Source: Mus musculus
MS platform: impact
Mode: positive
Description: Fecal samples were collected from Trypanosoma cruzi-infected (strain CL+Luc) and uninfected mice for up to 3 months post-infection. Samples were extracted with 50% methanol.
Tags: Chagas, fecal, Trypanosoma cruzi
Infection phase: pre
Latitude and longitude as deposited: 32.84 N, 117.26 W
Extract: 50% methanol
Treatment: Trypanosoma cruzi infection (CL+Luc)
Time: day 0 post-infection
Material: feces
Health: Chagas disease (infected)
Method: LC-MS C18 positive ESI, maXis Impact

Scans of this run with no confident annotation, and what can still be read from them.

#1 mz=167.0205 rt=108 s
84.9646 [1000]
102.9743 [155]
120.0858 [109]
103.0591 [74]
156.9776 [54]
Likely inorganic or metal-containing ion. Estimated probability 0.80.

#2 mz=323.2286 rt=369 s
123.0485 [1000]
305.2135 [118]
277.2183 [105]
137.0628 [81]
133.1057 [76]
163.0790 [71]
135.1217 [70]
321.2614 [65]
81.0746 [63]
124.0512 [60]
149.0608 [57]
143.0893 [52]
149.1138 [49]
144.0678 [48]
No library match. Candidate ion formulas, none certain: C16H35O4S+ (65% of fragment height).

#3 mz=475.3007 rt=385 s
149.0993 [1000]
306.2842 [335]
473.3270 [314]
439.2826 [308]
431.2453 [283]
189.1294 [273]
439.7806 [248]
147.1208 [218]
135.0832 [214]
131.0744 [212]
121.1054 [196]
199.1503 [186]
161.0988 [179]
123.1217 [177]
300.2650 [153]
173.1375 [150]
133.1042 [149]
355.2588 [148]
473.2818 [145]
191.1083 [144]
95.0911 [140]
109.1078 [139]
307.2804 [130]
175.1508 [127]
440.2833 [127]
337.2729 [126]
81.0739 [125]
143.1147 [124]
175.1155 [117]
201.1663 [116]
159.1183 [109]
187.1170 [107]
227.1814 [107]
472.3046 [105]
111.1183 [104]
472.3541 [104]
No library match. No formula scored well. Losses from the precursor: 2 H2O to 439.2826.

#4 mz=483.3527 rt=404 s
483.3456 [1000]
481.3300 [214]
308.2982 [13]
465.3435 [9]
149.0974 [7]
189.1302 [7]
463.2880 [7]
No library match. Candidate ion formulas, none certain: C31H47O4+ (79% of fragment height).

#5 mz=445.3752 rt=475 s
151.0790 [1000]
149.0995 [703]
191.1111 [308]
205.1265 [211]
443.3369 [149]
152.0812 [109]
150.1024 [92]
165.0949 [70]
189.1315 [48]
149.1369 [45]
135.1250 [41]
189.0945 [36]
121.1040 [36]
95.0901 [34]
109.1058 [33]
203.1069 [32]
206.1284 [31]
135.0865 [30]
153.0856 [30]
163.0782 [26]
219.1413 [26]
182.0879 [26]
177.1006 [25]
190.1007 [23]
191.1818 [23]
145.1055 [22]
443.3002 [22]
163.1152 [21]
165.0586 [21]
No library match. Candidate ion formulas, none certain: C26H53O3S+ (61% of fragment height).

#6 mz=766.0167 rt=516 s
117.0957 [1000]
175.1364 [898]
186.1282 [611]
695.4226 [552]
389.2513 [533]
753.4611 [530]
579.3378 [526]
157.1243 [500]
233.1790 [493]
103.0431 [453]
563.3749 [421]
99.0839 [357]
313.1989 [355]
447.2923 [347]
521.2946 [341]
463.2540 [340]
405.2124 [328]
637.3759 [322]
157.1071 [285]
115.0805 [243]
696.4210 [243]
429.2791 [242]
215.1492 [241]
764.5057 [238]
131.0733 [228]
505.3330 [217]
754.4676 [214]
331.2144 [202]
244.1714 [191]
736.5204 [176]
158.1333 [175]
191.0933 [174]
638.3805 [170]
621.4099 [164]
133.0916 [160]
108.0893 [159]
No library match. No formula scored well.
